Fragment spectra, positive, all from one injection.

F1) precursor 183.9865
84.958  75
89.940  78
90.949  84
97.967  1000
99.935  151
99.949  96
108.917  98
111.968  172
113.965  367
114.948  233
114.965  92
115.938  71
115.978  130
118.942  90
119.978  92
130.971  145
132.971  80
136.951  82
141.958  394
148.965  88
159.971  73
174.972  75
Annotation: Reads as inorganic or metal-containing ion. Estimated probability 0.65. Retention time: 2.1 min.

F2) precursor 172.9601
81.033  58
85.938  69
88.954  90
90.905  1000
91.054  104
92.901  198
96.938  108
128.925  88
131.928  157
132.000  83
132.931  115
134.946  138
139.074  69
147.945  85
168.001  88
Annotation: Reads as inorganic or metal-containing ion. Estimated probability 0.65. Retention time: 5.3 min.

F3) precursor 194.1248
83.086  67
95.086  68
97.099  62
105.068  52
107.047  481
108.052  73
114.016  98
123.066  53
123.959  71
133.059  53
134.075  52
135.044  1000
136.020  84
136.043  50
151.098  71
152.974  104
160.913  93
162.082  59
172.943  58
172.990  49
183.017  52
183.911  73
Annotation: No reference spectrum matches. Formula: undetermined. Fragments with one fitting formula: 95.086 C7H11+. Retention time: 6.1 min.

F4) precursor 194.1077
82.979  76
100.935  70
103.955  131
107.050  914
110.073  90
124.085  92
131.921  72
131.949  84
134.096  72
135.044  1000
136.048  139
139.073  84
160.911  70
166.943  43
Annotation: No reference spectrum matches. Formula: undetermined. Retention time: 6.3 min.

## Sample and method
MS platform: maXis
Run type: blank
Method: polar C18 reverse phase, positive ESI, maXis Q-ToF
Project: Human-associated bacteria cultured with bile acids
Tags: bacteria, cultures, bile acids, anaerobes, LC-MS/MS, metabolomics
